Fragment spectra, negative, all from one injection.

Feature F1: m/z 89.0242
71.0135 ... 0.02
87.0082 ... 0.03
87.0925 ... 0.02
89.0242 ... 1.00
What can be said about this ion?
Ion C3H5O3-, likely [M-H]- of C3H6O3; structure open. RT 12.7 min. CE 77.

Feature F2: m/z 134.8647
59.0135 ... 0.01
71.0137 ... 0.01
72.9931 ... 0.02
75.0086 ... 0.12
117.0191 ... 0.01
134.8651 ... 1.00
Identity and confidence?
Not annotated. RT 12.7 min. CE 77.

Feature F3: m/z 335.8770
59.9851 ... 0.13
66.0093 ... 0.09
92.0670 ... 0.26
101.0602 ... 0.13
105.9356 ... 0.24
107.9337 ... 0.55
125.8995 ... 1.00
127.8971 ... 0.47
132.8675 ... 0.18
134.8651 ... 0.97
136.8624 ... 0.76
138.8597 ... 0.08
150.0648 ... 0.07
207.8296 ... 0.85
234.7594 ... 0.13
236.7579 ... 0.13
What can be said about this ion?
Likely inorganic or metal-containing ion. RT 12.7 min. CE 77.

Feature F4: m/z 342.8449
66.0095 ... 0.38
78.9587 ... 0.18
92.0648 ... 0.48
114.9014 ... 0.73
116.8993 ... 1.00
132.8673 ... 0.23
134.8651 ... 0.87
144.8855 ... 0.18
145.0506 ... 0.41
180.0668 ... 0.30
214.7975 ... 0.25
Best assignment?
Likely inorganic or metal-containing ion. RT 12.7 min. CE 77.

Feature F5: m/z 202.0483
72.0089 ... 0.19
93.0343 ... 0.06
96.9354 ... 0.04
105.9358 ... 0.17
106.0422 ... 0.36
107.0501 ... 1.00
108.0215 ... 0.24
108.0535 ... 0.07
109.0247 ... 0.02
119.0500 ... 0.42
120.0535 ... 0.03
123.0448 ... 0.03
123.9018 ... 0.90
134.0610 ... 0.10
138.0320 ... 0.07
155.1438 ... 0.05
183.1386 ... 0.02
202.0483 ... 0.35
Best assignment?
[M+Na-2H]- of C9H11NO3, probably Tyrosine, NC(Cc1ccc(O)cc1)C(=O)O. Likely class: Carboxylic acids and derivatives. Another ion of the same compound would help confirm this. RT 12.8 min. CE 77.
Annotated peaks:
- 72.0089 C2H2NO2-
- 93.0343 C6H5O- (piece *c1ccc(O)cc1)
- 106.0422 C7H6O-•
- 107.0501 C7H7O- (piece *Cc1ccc(O)cc1)
- 108.0215 C6H4O2-•
- 119.0500 C8H7O- (CH2NNaO2 lost)
- 134.0610 C8H8NO- (piece *C(N)Cc1ccc(O)cc1)
- 138.0320 C8H5NNa- (CH2O2 + H2O lost)
- 202.0483 precursor

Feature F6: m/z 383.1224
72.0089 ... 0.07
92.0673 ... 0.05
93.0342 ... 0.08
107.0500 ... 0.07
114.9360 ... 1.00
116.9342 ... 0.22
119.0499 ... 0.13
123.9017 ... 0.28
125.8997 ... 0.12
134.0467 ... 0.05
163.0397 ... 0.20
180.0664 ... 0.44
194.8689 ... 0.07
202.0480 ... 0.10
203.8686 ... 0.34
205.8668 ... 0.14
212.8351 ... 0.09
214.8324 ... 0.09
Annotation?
Unassigned. The spectrum may be mixed. RT 12.8 min. CE 77.

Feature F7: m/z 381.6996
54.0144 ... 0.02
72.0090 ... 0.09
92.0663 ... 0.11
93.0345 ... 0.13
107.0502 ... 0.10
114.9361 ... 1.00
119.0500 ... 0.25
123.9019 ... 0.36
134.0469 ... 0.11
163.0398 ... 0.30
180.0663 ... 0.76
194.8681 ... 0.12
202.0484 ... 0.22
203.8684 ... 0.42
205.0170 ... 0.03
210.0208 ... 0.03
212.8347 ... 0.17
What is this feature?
No annotation. RT 12.8 min. CE 77.

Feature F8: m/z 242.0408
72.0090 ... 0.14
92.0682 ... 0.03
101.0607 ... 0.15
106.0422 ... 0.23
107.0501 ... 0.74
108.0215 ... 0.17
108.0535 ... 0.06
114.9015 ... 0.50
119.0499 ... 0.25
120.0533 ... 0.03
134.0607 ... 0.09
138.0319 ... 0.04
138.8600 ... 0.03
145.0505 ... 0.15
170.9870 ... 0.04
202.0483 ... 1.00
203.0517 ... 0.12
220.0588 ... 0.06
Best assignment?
Not annotated. RT 12.8 min. CE 77.

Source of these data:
Mass spectrometer: Thermo Q Exactive Orbitrap
Sample metadata: method: MS/MS negative mode; run type: pooled QC; chromatography: HILIC; SeQuant ZIC-pHILIC (150 x 4.2 mm, 5 um); material: Cultured cells
Title: Chemoresistant Cancer Cell Lines are Characterized by Migratory, Amino Acid Metabolism, Protein Catabolism and IFN1 Signalling Perturbations
